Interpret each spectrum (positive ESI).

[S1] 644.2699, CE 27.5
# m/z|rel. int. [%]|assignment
121.029|100.0|C7H5O2+
137.060|33.8|C8H9O2+
151.076|26.0|C9H11O2+
203.107|24.8|C13H15O2+
327.159|21.9|C20H23O4+
139.039|17.6|C7H7O3+
184.073|13.6|C9H12O4+•
81.034|11.0|C5H5O+
265.070|10.3|C13H13O6+
165.091|8.8|C10H13O2+
Call: Best ion formula, uncertain: C33H42NO12+. Confidence 0.61.

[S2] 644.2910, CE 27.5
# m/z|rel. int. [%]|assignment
177.091|100.0|C11H13O2+
361.164|69.5|C20H25O6+
435.201|59.2|C23H31O8+
167.070|43.8|C9H11O3+
193.086|43.0|C11H13O3+
181.086|29.3|C10H13O3+
189.091|25.4|C12H13O2+
161.060|24.1|C10H9O2+
221.117|21.9|C13H17O3+
360.157|15.3|C20H24O6+•
Call: [M+NH4]+ of C30H42O14; a weak lead is COc1cc(C2Oc3c(OC)cc(CCCO)cc3C2COC2OC(CO)C(O)C(O)C2O)cc(OC)c1OC(CO)CO or something close to it. Confidence 0.50.

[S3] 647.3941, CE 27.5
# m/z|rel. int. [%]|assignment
177.055|100.0|C10H9O3+
145.028|47.4|C9H5O2+
435.326|29.4|C30H43O2+
201.164|25.4|C15H21+
195.065|24.7|C10H11O4+
119.086|21.0|C9H11+
117.034|20.1|C8H5O+
189.164|19.9|C14H21+
95.086|17.1|C7H11+
105.070|17.1|C8H9+
Call: Likely formula C40H54O7 ([M+H]+, ion C40H55O7+). Likely class: Prenol lipids. Confidence 0.80.

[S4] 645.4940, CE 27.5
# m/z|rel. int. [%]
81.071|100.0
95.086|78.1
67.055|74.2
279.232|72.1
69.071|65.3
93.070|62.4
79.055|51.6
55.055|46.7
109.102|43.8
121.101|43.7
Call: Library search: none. No confident formula. Low-mass fragments fit 121.101 C9H13+, 109.102 C8H13+, 95.086 C7H11+, 93.070 C7H9+.

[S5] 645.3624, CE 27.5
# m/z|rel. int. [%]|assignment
57.071|100.0|C4H9+
81.071|78.1|C6H9+
95.086|71.0|C7H11+
237.148|67.4|C14H21O3+
93.070|63.5|C7H9+
391.210|61.0|
105.070|60.3|C8H9+
67.055|58.2|C5H7+
151.112|56.3|C10H15O+
289.143|53.6|C17H21O4+
Call: Best ion formula, uncertain: C36H53O10+. Confidence 0.64.

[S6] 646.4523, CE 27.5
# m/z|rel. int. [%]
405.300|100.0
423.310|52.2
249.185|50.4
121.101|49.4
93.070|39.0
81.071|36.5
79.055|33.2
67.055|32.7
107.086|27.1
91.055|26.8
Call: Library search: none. No confident formula. Low-mass fragments fit 121.101 C9H13+, 107.086 C8H11+, 93.070 C7H9+, 91.055 C7H7+, 81.071 C6H9+.

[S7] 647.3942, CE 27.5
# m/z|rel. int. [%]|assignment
177.055|100.0|C10H9O3+
195.065|51.5|C10H11O4+
145.028|44.8|C9H5O2+
153.055|32.6|C8H9O3+
179.070|24.1|C10H11O3+
117.034|16.3|C8H5O+
435.325|16.1|C30H43O2+
95.086|15.7|C7H11+
81.071|14.5|C6H9+
107.086|13.7|C8H11+
Call: Likely formula C40H54O7 ([M+H]+, ion C40H55O7+). Likely class: Prenol lipids. Confidence 0.78.

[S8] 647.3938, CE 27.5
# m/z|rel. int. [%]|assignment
177.055|100.0|C10H9O3+
145.028|46.4|C9H5O2+
195.065|33.6|C10H11O4+
117.034|18.7|C8H5O+
435.326|16.2|C30H43O2+
119.086|13.1|C9H11+
81.071|11.5|C6H9+
201.164|10.9|C15H21+
95.086|10.4|C7H11+
145.101|10.2|C11H13+
Call: Likely formula C40H54O7 ([M+H]+, ion C40H55O7+). Likely class: Prenol lipids. Confidence 0.80.

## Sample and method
Source given for the study: Callistemon rigidus
Mass spectrometer: Q Exactive
Dataset: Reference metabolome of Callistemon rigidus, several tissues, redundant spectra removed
